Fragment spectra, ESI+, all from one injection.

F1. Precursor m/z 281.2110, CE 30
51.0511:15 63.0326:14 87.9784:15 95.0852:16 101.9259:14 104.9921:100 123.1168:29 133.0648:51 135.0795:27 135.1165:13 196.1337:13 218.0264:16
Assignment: Tentative composition C17H29O3+. A better scan would help confirm this. Much of the strong signal is not assigned to this ion. The spectrum may be mixed. Elutes at 1.5 min.

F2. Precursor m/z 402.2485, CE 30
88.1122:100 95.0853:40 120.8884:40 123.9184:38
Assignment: Tentative composition C20H36NO7+. Another ion of the same compound would help confirm this. The spectrum may be mixed. Elutes at 1.5 min.

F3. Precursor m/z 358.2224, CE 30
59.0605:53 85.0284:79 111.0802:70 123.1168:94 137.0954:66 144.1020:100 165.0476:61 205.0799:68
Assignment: Tentative composition C18H32NO6+. A better scan would help confirm this. The spectrum may be mixed. Elutes at 1.5 min.

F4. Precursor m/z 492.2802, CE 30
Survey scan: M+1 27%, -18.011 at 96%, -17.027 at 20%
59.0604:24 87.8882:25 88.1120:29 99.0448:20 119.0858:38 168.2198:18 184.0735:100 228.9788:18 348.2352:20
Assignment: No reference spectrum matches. No confident formula. Low-mass fragments fit 119.0858 C9H11+, 88.1120 C5H14N+, 59.0604 C2H7N2+. Elutes at 1.5 min.

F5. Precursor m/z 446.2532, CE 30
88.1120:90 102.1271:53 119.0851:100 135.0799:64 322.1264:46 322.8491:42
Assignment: Tentative composition C25H36NO6+. Another ion of the same compound would help confirm this. The spectrum may be mixed. Elutes at 1.5 min.

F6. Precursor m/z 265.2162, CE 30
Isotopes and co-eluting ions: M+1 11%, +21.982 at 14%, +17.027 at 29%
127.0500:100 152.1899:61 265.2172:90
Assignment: Tentative composition C17H29O2+. A better scan would help confirm this. Elutes at 1.5 min.

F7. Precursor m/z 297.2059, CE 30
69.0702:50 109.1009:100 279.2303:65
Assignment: Main product ions: 109.1009 C8H13+, 69.0702 C5H9+. Tentative composition C17H29O4+. The spectrum may be mixed. Elutes at 1.5 min.

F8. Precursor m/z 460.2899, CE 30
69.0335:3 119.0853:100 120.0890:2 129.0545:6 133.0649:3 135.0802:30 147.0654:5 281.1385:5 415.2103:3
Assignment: Tentative composition C23H42NO8+. This spectrum alone may not be enough to confirm it. The spectrum may be mixed. Elutes at 1.5 min.

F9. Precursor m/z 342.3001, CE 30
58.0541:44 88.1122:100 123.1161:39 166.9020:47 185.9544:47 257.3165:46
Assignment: Fragment formulas: 123.1161 C9H15+, 88.1122 C5H14N+. Tentative composition C20H40NO3+. Much of the strong signal is not assigned to this ion. The spectrum may be mixed. Elutes at 1.5 min.

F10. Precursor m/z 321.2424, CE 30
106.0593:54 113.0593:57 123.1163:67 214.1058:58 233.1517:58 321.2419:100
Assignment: Fragments: 123.1163 C9H15+, 113.0593 C6H9O2+. Tentative composition C20H33O3+. The spectrum may be mixed. Elutes at 1.5 min.

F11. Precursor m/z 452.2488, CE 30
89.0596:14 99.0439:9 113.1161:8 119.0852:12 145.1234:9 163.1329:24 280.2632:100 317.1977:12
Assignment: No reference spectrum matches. Tentative formulas, best first: C20H38NO10+, score 0.94. The first would be C20H34O10 as [M+NH4]+. If C20H38NO10+: main product ions: 163.1329 C8H19O3+, 119.0852 C9H11+, 99.0439 C5H7O2+, 89.0596 C4H9O2+. The spectrum may be mixed. Elutes at 1.5 min.

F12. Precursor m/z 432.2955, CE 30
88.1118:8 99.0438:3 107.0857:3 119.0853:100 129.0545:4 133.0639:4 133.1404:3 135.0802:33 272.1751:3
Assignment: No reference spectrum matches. Tentative formulas, best first: C22H42NO7+, score 0.84. If C22H42NO7+: main product ions: 135.0802 C9H11O+, 119.0853 C9H11+. The spectrum may be mixed. Elutes at 1.5 min.

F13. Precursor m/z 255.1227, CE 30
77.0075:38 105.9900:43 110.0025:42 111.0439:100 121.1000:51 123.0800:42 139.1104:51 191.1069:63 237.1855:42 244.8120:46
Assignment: Tentative composition C13H19O5+. A better scan would help confirm this. The spectrum may be mixed. Elutes at 1.5 min.

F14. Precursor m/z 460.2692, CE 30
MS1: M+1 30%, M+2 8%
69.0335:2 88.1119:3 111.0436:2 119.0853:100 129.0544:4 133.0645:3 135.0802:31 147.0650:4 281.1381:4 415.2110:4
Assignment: Tentative composition C26H38NO6+. A better scan would help confirm this. Elutes at 1.5 min.

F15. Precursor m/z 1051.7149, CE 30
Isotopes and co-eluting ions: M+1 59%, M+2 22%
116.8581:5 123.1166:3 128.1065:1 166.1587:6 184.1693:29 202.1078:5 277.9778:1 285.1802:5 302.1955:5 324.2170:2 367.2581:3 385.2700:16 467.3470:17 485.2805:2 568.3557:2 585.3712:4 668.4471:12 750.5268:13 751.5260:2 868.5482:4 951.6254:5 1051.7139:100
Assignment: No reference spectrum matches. No confident formula. Low-mass fragments fit 166.1587 C11H20N+, 123.1166 C9H15+. Elutes at 1.5 min.

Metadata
Instrument: Thermo Orbitrap ID-X Tribrid
Study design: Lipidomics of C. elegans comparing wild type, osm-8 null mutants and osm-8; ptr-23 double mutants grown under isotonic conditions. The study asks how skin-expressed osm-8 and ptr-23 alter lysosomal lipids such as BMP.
Method: positive mode lipidomics, C18
Run type: pooled QC
Sample metadata: chromatography: Reversed phase; Thermo Accucore Vanquish C18+ UHPLC (100 x 2.1mm, 1.5um); material: Worms
Study: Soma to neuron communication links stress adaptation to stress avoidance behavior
